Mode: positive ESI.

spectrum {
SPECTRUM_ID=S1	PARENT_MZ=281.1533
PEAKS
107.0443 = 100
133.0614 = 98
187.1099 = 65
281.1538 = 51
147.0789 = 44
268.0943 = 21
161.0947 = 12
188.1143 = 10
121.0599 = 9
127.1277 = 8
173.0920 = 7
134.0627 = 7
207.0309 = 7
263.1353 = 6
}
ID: Tentative composition C19H21O2+. This scan alone may not settle the call. Much of the strong signal is not assigned to this ion. tR 168 s.

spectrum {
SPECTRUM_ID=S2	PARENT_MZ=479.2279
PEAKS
281.1530 = 100 [C19H21O2+]
107.0448 = 95
187.1095 = 53 [C13H15O+]
133.0615 = 21
282.1551 = 19
299.1610 = 19 [C19H23O3+]
147.0780 = 14
188.1124 = 10
161.0948 = 10 [C11H13O+]
317.1720 = 9 [C19H25O4+]
269.1026 = 8 [C13H17O6+]
347.1637 = 8 [C23H23O3+]
305.1548 = 5 [C14H25O7+]
108.0489 = 5
}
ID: [M+H]+ of C25H34O9; a weak lead is OCC1OC(OC(CCc2ccc(O)cc2)CC(O)CCc2ccc(O)cc2)C(O)C(O)C1O or something close to it. Class: Diarylheptanoids. tR 168 s.
Structure candidates for C25H34O9 [M+H]+, most likely first: 32% OCC1OC(OC(CCc2ccc(O)cc2)CC(O)CCc2ccc(O)cc2)C(O)C(O)C1O; 4% OCC1OC(OC(CCc2ccc(O)cc2)C(O)CCCc2ccc(O)cc2)C(O)C(O)C1O; 64% not listed

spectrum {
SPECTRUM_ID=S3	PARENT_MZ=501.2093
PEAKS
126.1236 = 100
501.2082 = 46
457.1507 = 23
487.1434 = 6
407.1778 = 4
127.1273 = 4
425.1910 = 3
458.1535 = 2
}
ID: Ion formula C25H34NaO9+; adduct and structure open. Another ion of the same compound would help confirm this. Much of the strong signal is not assigned to this ion. tR 168 s.

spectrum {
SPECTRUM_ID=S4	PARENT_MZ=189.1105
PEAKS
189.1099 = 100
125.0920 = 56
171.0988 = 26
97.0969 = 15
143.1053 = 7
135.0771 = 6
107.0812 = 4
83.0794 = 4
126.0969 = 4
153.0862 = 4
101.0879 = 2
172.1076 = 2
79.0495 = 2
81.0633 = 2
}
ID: Ion formula C9H17O4+; adduct and structure open. This scan alone may not settle the call. tR 168 s.

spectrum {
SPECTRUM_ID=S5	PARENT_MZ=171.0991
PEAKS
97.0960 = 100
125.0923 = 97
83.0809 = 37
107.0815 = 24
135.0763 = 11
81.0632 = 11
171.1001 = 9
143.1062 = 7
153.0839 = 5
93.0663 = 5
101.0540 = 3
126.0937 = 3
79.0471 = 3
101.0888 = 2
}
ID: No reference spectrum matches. No formula scored well. Precursor loses 2 H2O to 135.0763, CH2O2 to 125.0923, CH2O2 + H2O to 107.0815. tR 169 s.

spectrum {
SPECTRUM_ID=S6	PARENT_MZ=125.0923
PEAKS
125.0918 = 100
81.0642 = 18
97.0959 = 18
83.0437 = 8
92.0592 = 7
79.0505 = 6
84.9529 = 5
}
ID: Tentative composition C6H14NaO+. This scan alone may not settle the call. tR 169 s.

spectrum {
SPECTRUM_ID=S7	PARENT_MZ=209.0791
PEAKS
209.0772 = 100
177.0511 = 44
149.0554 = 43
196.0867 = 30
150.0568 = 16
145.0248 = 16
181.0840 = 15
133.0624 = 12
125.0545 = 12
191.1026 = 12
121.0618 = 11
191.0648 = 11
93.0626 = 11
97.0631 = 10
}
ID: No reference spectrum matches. No formula scored well. Precursor loses CO to 181.0840, CH4O to 177.0511. tR 169 s.

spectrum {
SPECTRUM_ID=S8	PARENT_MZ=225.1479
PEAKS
207.1370 = 100 [C13H19O2+]
225.1478 = 59 [precursor]
99.0413 = 19
137.0936 = 15
208.1419 = 13
189.1242 = 12
105.0673 = 9
121.0970 = 8
207.0967 = 8
149.0932 = 8
127.0738 = 7 [C7H11O2+]
137.0121 = 7
109.0981 = 7
209.1460 = 7
}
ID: Tentative composition C13H21O3+. tR 170 s.

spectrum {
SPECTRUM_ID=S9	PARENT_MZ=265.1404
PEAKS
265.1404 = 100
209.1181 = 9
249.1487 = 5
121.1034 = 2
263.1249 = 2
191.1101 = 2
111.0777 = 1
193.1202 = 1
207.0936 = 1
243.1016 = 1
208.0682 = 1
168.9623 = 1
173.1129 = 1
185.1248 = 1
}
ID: Tentative composition C15H21O4+. This scan alone may not settle the call. tR 171 s.

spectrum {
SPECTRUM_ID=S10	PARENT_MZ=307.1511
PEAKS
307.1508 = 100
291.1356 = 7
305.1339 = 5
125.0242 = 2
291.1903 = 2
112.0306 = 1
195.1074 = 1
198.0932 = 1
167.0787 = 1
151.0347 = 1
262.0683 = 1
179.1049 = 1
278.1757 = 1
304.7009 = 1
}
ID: Tentative composition C15H24NaO5+. This scan alone may not settle the call. tR 171 s.

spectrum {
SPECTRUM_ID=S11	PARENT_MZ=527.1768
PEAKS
181.0474 = 100 [C9H9O4+]
185.0791 = 27 [C9H13O4+]
343.1033 = 18 [C15H19O9+]
182.0501 = 10
325.0920 = 10 [C15H17O8+]
199.0583 = 8 [C9H11O5+]
344.1064 = 4
524.2858 = 3
153.0521 = 2
186.0829 = 2
}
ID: [M+H]+ of C24H30O13; a weak lead is COc1cc(C(=O)OCC2OC(Oc3cc(OC)c(OC)c(OC)c3)C(O)C(O)C2O)cc(OC)c1O or something close to it. Class: Tannins. tR 172 s.
Structure candidates for C24H30O13 [M+H]+, most likely first: 12% COc1cc(C(=O)OCC2OC(Oc3cc(OC)c(OC)c(OC)c3)C(O)C(O)C2O)cc(OC)c1O; 4% COc1cc(OC)c(OC2OC(COC(=O)c3cc(OC)c(O)c(OC)c3)C(O)C(O)C2O)c(OC)c1 (in silico); 84% not listed

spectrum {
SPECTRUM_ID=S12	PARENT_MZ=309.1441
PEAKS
291.1329 = 100 [C15H19N2O4+]
309.1443 = 48 [precursor]
307.1514 = 25
292.1356 = 18
273.1245 = 4
}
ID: Likely formula C15H20N2O5 ([M+H]+, ion C15H21N2O5+). tR 172 s.

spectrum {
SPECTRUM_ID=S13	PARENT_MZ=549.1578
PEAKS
549.1561 = 100 [precursor]
307.1516 = 22
337.1046 = 15 [C18H18NaO5+]
181.0468 = 6
265.1412 = 4
547.2011 = 3
267.1598 = 3 [C15H23O4+]
547.1752 = 3
338.1093 = 2
182.0522 = 2
308.1603 = 2
309.1584 = 2
323.0798 = 2 [C8H19O13+]
343.1007 = 2
}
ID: Tentative composition C24H30NaO13+. Another ion of the same compound would help confirm this. tR 172 s.

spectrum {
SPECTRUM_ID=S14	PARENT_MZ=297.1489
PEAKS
297.1487 = 100 [precursor]
279.1362 = 63 [C19H19O2+]
237.0888 = 35 [C16H13O2+]
223.0761 = 25 [C15H11O2+]
280.1412 = 19
211.0736 = 18 [C14H11O2+]
99.0755 = 18
295.1637 = 18
238.0964 = 11
199.0751 = 10 [C13H11O2+]
251.1017 = 8
277.1502 = 7
197.0619 = 7
250.1004 = 6
}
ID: Likely formula C19H20O3 ([M+H]+, ion C19H21O3+). tR 173 s.

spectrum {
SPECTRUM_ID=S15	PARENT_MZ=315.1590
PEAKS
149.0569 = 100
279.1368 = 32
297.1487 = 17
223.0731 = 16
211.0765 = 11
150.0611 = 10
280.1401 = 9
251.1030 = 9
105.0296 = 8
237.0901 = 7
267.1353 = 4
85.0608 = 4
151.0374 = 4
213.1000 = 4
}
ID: Ion formula C19H23O4+; adduct and structure open. This scan alone may not settle the call. Much of the strong signal is not assigned to this ion. tR 173 s.

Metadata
Sample origin: Homo sapiens
Mass spectrometer: maXis
Sample metadata: material: skin; clinical group: healthy
Project: DrugMetabolism
Keywords: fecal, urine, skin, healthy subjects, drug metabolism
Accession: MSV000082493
